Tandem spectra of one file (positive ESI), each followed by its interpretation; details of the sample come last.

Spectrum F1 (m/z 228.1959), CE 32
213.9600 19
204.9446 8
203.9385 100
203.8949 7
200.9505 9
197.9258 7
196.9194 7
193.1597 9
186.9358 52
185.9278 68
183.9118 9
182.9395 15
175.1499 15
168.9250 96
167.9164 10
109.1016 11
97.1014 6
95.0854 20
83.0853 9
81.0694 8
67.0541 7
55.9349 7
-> Ion formula probably C13H26NO2+. This spectrum alone may not be enough to confirm it. Much of the strong signal is not assigned to this ion. The spectrum may be mixed. Observed at 815 s.

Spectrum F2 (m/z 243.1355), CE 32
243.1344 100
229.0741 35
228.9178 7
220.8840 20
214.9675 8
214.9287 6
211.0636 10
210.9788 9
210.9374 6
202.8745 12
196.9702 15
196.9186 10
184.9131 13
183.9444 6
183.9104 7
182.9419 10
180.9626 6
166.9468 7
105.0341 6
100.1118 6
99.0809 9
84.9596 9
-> Small ions: 100.1118 C6H14N+, 99.0809 C6H11O+. No formula scored well. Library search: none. The spectrum may be mixed. Observed at 814 s.

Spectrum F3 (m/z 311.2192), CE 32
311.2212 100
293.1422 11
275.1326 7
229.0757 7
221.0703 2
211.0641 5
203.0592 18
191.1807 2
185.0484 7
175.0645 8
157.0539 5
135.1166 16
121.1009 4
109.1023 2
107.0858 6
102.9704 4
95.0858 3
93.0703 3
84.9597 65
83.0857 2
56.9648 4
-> Small ions: 107.0858 C8H11+. No formula scored well. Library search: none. The spectrum may be mixed. Observed at 814 s.

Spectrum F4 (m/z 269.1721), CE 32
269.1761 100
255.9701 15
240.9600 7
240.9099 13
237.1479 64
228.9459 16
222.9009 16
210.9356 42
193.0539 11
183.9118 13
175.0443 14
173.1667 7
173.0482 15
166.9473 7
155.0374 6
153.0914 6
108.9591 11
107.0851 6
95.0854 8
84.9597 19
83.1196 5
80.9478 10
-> No formula scored well. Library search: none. Observed at 814 s.

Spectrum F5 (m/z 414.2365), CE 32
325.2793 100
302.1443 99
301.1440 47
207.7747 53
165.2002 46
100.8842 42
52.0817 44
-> Ion formula probably C21H33N3NaO4+. This ion alone may not settle the call. Observed at 812 s.

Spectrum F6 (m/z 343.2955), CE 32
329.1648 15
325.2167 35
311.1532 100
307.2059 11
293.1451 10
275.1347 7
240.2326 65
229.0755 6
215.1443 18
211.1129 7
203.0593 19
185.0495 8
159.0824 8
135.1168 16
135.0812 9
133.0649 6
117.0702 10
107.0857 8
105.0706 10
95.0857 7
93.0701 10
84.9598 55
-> Ion formula C19H39N2O3+; adduct and structure open. This scan alone may not settle the call. Much of the strong signal is not assigned to this ion. The spectrum may be mixed. Observed at 814 s.

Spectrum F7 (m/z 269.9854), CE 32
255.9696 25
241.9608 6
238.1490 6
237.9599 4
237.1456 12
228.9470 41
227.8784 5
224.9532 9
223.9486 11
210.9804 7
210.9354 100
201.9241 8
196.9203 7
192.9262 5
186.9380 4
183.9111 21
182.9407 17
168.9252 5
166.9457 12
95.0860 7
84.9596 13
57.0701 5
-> Reads as inorganic or metal-containing ion. Estimated probability 0.80. Observed at 815 s.

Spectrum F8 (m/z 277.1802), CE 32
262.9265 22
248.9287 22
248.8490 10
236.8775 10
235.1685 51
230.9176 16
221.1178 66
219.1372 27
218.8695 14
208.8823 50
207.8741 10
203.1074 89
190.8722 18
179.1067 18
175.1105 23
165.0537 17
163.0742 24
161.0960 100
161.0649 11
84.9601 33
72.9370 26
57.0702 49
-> Neutral losses: C4H8 to 221.1178. Ranked ion formulas (unconfirmed): C17H25O3+ (score 0.52, explains 35%). If C17H25O3+: assigned ions: 235.1685 C15H23O2+, 221.1178 C13H17O3+, 219.1372 C14H19O2+, 203.1074 C13H15O2+, 179.1067 C11H15O2+, 161.0960 C11H13O+, 57.0702 C4H9+. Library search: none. Observed at 814 s.

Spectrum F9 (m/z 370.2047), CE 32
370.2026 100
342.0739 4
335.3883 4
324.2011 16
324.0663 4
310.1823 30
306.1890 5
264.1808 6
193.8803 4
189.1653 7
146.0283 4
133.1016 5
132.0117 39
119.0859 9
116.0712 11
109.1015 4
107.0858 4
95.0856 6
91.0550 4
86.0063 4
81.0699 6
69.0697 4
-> Neutral losses: CH2O2 + H2O to 306.1890. Small ions: 133.1016 C10H13+, 119.0859 C9H11+, 116.0712 C5H10NO2+, 109.1015 C8H13+, 107.0858 C8H11+, 95.0856 C7H11+, 81.0699 C6H9+, 69.0697 C5H9+. No formula scored well. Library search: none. Observed at 814 s.

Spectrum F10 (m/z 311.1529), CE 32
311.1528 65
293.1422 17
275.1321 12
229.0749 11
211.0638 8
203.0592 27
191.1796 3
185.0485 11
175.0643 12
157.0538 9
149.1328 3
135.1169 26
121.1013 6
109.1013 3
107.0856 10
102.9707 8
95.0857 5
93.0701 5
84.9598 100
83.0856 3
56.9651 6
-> Neutral losses: H2O to 293.1422, 2 H2O to 275.1321. Small ions: 135.1169 C10H15+, 121.1013 C9H13+, 107.0856 C8H11+. No formula scored well. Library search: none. Observed at 812 s.

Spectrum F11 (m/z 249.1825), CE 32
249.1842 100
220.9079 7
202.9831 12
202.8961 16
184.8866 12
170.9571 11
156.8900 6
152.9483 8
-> Reads as inorganic or metal-containing ion. Estimated probability 0.80. Observed at 815 s.

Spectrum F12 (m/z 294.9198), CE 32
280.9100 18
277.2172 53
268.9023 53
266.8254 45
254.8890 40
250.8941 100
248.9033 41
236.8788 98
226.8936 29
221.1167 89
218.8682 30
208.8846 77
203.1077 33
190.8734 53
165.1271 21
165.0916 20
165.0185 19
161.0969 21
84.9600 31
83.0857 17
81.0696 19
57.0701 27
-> Reads as inorganic or metal-containing ion. Estimated probability 0.80. The spectrum may be mixed. Observed at 815 s.

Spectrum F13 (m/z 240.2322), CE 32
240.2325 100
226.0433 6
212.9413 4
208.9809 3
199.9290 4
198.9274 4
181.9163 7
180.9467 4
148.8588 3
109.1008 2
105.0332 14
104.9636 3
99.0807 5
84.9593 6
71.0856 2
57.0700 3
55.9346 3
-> Ion formula probably C15H30NO+. The spectrum may be mixed. Observed at 814 s.

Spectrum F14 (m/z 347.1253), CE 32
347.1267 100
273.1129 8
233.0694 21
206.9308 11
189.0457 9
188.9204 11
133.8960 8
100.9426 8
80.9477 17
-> Ion formula probably C20H20NaO4+. This ion alone may not settle the call. Observed at 815 s.

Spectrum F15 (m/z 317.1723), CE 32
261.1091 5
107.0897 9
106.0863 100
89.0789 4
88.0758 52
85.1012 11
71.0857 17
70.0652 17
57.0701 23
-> Small ions: 106.0863 C4H12NO2+, 88.0758 C4H10NO+, 85.1012 C6H13+, 71.0857 C5H11+, 70.0652 C4H8N+, 57.0701 C4H9+. No formula scored well. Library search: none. The spectrum may be mixed. Observed at 812 s.

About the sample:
Instrument: Thermo Q Exactive HF-X Orbitrap
This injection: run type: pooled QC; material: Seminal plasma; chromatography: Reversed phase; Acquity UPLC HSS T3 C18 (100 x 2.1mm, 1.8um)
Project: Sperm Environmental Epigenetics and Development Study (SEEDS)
